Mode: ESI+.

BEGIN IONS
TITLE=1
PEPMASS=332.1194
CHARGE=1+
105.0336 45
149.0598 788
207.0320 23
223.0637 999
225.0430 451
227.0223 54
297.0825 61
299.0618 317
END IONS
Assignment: Likely siloxane background ion. Confidence 0.95. RT 19.8 min.

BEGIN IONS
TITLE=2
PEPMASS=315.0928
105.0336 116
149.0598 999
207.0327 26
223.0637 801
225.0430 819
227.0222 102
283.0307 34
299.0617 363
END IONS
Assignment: Likely siloxane background ion. Confidence 0.95. RT 19.9 min.

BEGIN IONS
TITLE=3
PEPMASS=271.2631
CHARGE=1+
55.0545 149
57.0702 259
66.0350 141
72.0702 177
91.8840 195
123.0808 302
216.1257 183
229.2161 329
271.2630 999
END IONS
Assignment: Likely formula C17H34O2 ([M+H]+, ion C17H35O2+). RT 19.9 min.

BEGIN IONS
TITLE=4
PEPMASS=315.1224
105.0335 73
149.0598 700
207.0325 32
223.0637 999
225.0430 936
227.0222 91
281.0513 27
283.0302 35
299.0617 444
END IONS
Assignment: Ion formula probably C18H19O5+. This ion alone may not settle the call. Some main peaks are unassigned, so the spectrum may be mixed. RT 19.9 min.

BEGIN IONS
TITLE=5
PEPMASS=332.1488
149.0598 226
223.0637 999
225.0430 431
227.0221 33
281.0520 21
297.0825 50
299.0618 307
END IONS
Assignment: Composition C18H22NO5+; not identified further. Some main peaks are unassigned, so the spectrum may be mixed. RT 19.9 min.

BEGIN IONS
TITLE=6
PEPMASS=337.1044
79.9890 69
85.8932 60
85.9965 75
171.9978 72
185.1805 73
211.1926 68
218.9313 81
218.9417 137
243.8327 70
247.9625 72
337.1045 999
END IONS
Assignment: Composition C18H18NaO5+; not identified further. This ion alone may not settle the call. RT 19.9 min.

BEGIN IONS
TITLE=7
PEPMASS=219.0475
53.0389 38 C4H5+
57.0702 70
69.0700 69
89.0598 54
95.0492 474 C6H7O+
101.0597 142
105.0449 124
109.1012 42
111.1167 82
129.1275 114
141.0006 695 C6H5O2S+ (C6H6 lost)
203.1429 81
206.9362 38
219.0476 999 C12H11O2S+ precursor
END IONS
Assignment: [M+H]+ of C12H10O2S, probably Diphenylsulfone, O=S(=O)(c1ccccc1)c1ccccc1. Confidence 0.85. RT 19.9 min.
Ranked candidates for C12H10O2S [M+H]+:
  Diphenylsulfone, O=S(=O)(c1ccccc1)c1ccccc1 (85%)
  other (15%)

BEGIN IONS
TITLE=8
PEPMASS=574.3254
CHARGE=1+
71.0856 90 C5H11+
81.0700 62 C6H9+
85.1013 63 C6H13+
95.0857 118 C7H11+
99.8567 64
121.9002 65
127.8650 71
214.8665 486
239.2370 288 C16H31O+
288.2735 77
313.2737 999 C19H37O3+
331.2839 161 C19H39O4+
468.3936 72
493.3637 81
END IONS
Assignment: Tentatively the lipid SQMG 16:0 (C25H48O11S, [M+NH4]+). Confidence 0.53. RT 20.0 min.

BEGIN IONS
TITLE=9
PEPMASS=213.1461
69.0700 187 C5H9+
83.0855 157 C6H11+
95.0855 121 C7H11+
97.1012 134 C7H13+
107.0856 103 C8H11+
109.1013 92 C8H13+
111.1167 85 C8H15+
121.1012 124 C9H13+ (CH9NaO3 lost)
135.1168 80 C10H15+ (H7NaO3 lost)
153.0911 75
177.1639 118
195.1379 197
195.1745 117
213.1463 999 C10H22NaO3+ precursor
END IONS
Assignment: Likely formula C10H22O3 ([M+Na]+, ion C10H22NaO3+). This ion alone may not settle the call. Confidence 0.84. RT 20.1 min.

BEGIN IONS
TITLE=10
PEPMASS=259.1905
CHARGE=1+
53.9683 21
55.0546 61 C4H7+
57.0702 84 C4H9+
59.0819 22
71.0857 134 C5H11+
83.0492 71 C5H7O+
101.0598 444 C5H9O2+
111.0442 306 C6H7O2+
129.0546 617 C6H9O3+
147.0653 999 C6H11O4+
166.0836 22
177.1281 23
200.2012 49
221.2446 27
END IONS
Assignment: Likely Mono(2-ethylhexyl) adipate, CCCCC(CC)COC(=O)CCCCC(=O)O or a close isomer (C14H26O4, [M+H]+). Likely class: Fatty Acyls. Confidence 0.82. RT 20.2 min.
Ranked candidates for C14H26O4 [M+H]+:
  Mono(2-ethylhexyl) adipate, CCCCC(CC)COC(=O)CCCCC(=O)O (40%)
  Diisobutyl adipate, CC(C)COC(=O)CCCCC(=O)OCC(C)C (4%)
  other (56%)

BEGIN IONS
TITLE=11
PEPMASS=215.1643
67.0543 91 C5H7+
69.0700 73 C5H9+
71.0493 74 C4H7O+
73.0648 64 C4H9O+
81.0699 81 C6H9+
83.0857 76 C6H11+
95.0855 136 C7H11+
97.0649 80 C6H9O+
109.1012 298 C8H13+
123.0802 236
127.1118 999 C8H15O+ (C4H8O2 lost)
137.1325 67 C10H17+ (C2H6O3 lost)
197.1901 95
201.1486 78 C11H21O3+ (CH2 lost)
END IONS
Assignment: Likely formula C12H22O3 ([M+H]+, ion C12H23O3+). Confidence 0.89. RT 20.2 min.

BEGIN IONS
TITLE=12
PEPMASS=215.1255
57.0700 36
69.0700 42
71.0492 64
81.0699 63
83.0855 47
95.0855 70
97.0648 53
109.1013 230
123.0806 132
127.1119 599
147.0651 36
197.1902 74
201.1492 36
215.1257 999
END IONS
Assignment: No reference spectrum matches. Candidate ion formulas, none certain: C9H20NaO4+ (score 0.19, explains 83%). Fragments with one fitting formula: 57.0700 C4H9+. RT 20.2 min.

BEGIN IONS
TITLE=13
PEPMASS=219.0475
53.0389 75 C4H5+
57.0701 39
95.0491 400 C6H7O+
101.0597 200
105.0447 229
111.0677 47
121.1014 57
135.1168 62
141.0005 837 C6H5O2S+ (C6H6 lost)
145.1014 45
163.1483 131
203.1426 64
219.0476 999 C12H11O2S+ precursor
END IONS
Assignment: [M+H]+ of C12H10O2S, probably Diphenylsulfone, O=S(=O)(c1ccccc1)c1ccccc1. Likely class: Benzene and substituted derivatives. Confidence 0.87. RT 20.3 min.
Ranked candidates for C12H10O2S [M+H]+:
  Diphenylsulfone, O=S(=O)(c1ccccc1)c1ccccc1 (87%)
  other (13%)

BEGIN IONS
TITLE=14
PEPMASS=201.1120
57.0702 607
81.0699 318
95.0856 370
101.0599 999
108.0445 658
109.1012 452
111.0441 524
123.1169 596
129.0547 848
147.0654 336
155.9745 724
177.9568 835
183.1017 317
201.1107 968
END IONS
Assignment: Possibly a dimer of the ion at 101.0599. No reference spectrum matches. No confident formula. Precursor loses H2O to 183.1017. Fragments with one fitting formula: 147.0654 C6H11O4+, 129.0547 C6H9O3+, 123.1169 C9H15+, 111.0441 C6H7O2+, 109.1012 C8H13+, 101.0599 C5H9O2+, 95.0856 C7H11+, 81.0699 C6H9+, 57.0702 C4H9+. RT 20.3 min.

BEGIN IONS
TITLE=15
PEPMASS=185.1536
69.0700 681 C5H9+
83.0856 657 C6H11+
93.0700 321 C7H9+ (C4H12O2 lost)
97.0649 342 C6H9O+ (C5H12O lost)
97.1013 486 C7H13+ (C4H8O2 lost)
107.0856 803 C8H11+ (C3H10O2 lost)
117.9797 502
121.1012 753 C9H13+ (C2H8O2 lost)
139.1118 747 C9H15O+ (C2H6O lost)
149.0961 390
149.1327 742 C11H17+ (2 H2O lost)
167.1069 999
167.1429 604 C11H19O+ (H2O lost)
185.1540 588 C11H21O2+ precursor
END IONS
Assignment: Composition C11H21O2+; not identified further. Confidence 1.00. RT 20.3 min.

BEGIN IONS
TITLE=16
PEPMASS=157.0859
55.0546 240 C4H7+
69.0700 999 C5H9+ (C3H4O3 lost)
81.0699 293 C6H9+ (C2H4O3 lost)
83.0856 232 C6H11+ (C2H2O3 lost)
93.0700 456 C7H9+ (CH2O2 + H2O lost)
95.0856 306 C7H11+ (CH2O3 lost)
97.0649 467 C6H9O+ (C2H4O2 lost)
97.1013 573
111.0805 415 C7H11O+ (CH2O2 lost)
111.1169 450
121.1013 540
139.0755 559 C8H11O2+ (H2O lost)
139.1119 951
157.0840 327
END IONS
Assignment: Likely formula C8H12O3 ([M+H]+, ion C8H13O3+). Confidence 0.76. RT 20.3 min.

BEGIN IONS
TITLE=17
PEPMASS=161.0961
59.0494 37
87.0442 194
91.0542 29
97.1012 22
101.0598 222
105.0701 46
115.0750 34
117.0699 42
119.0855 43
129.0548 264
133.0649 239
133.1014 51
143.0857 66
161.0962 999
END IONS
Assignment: Composition C11H13O+; not identified further. RT 20.3 min.

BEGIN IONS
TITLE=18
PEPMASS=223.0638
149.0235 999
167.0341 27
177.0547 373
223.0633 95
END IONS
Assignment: Reads as calcium adduct ion (CaC10H15O3+). Confidence 0.80. RT 20.3 min.

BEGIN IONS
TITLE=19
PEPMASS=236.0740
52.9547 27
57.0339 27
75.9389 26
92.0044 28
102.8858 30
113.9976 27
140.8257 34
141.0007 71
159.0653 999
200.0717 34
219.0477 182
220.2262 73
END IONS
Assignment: Ion formula probably C12H14NO2S+. This ion alone may not settle the call. Some main peaks are unassigned, so the spectrum may be mixed. RT 20.4 min.

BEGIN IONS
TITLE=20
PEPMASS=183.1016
81.0700 86 C6H9+
95.0856 135 C7H11+ (C3H4O3 lost)
98.9842 132
105.0336 999 C7H5O+ (C3H10O2 lost)
109.1013 86 C8H13+ (C2H2O3 lost)
113.9637 98
123.0803 98 C8H11O+ (C2H4O2 lost)
123.1169 112
127.0156 110
131.9744 109
137.1325 84
165.0910 80 C10H13O2+ (H2O lost)
165.1275 119
183.1010 95 C10H15O3+ precursor
END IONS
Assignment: Likely formula C10H14O3 ([M+H]+, ion C10H15O3+). Confidence 0.82. RT 20.4 min.

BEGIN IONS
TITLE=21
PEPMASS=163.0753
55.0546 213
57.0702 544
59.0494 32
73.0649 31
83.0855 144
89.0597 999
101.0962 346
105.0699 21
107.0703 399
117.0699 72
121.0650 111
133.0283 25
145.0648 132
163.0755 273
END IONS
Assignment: Composition C10H11O2+; not identified further. RT 20.4 min.

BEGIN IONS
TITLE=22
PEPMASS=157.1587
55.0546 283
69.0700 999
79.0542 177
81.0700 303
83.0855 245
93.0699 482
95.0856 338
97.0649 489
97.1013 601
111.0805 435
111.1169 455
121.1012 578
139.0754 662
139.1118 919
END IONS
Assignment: Likely formula C10H20O ([M+H]+, ion C10H21O+). RT 20.4 min.

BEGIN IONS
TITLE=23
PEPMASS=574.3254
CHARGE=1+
71.0857 132 C5H11+
85.1011 54 C6H13+
95.0857 84 C7H11+
183.1140 58
208.1858 60
214.8585 68
214.8710 363
239.2363 233 C16H31O+
257.2476 69 C16H33O2+
280.1982 62
307.0071 56
313.2736 999 C19H37O3+
331.2848 240 C19H39O4+
401.4424 55
END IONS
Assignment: Tentatively the lipid SQMG 16:0 (C25H48O11S, [M+NH4]+). Confidence 0.56. RT 20.4 min.

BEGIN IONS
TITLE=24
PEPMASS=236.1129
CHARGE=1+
91.9695 34
98.1243 35
101.0597 38
117.0545 33
141.0004 37
159.0653 999 C7H11O4+ (C2H7NO2 lost)
219.0478 173
228.0627 33
END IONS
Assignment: [M+NH4]+ of C9H14O6, probably triacetin, CC(=O)OCC(COC(C)=O)OC(C)=O. Confidence 0.80. RT 20.4 min.
Ranked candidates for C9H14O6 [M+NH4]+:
  triacetin, CC(=O)OCC(COC(C)=O)OC(C)=O (80%)
  1,1-diacetyloxypropan-2-yl acetate, CC(=O)OC(C)C(OC(C)=O)OC(C)=O (8%)
  other (12%)

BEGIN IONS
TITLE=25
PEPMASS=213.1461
69.0700 198 C5H9+
71.0856 76 C5H11+
83.0855 147 C6H11+
95.0856 96 C7H11+
97.0648 78 C6H9O+
97.1013 148 C7H13+
111.1169 84 C8H15+
121.1012 133 C9H13+ (CH9NaO3 lost)
135.1169 163 C10H15+ (H7NaO3 lost)
139.0755 79
177.1273 88
177.1638 76
195.1379 135
213.1464 999 C10H22NaO3+ precursor
END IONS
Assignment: Likely formula C10H22O3 ([M+Na]+, ion C10H22NaO3+). This ion alone may not settle the call. Confidence 0.89. RT 20.4 min.

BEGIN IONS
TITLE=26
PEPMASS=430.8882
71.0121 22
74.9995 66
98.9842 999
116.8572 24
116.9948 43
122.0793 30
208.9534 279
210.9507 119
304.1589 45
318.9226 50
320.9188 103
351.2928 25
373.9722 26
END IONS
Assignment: Likely inorganic or metal-containing ion. Confidence 0.80. RT 20.4 min.

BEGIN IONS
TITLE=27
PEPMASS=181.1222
93.0700 76 C7H9+ (C4H8O2 lost)
95.0855 62 C7H11+ (C4H6O2 lost)
107.0703 60
107.0856 79 C8H11+ (C3H6O2 lost)
121.1011 149 C9H13+ (C2H4O2 lost)
123.0805 383 C8H11O+ (C3H6O lost)
123.1170 54 C9H15+ (C2H2O2 lost)
135.1170 142 C10H15+ (CH2O2 lost)
145.1012 69 C11H13+ (2 H2O lost)
163.0755 64
163.1118 114 C11H15O+ (H2O lost)
163.1480 202
164.1363 74
181.1223 999 C11H17O2+ precursor
END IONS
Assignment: Likely formula C11H16O2 ([M+H]+, ion C11H17O2+). Confidence 0.72. RT 20.5 min.

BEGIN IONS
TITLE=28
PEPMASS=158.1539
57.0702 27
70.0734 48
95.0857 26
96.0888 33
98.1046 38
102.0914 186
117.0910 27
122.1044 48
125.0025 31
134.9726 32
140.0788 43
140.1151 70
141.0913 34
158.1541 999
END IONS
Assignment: Likely formula C9H19NO ([M+H]+, ion C9H20NO+). RT 20.5 min.

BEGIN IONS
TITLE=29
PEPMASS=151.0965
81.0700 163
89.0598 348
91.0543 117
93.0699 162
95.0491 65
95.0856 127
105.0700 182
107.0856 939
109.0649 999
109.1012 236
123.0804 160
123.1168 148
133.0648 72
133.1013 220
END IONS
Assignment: Likely formula C6H14O4 ([M+H]+, ion C6H15O4+). Some main peaks are unassigned, so the spectrum may be mixed. RT 20.5 min.

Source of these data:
Method: laboratory 24
Run type: blank
Title: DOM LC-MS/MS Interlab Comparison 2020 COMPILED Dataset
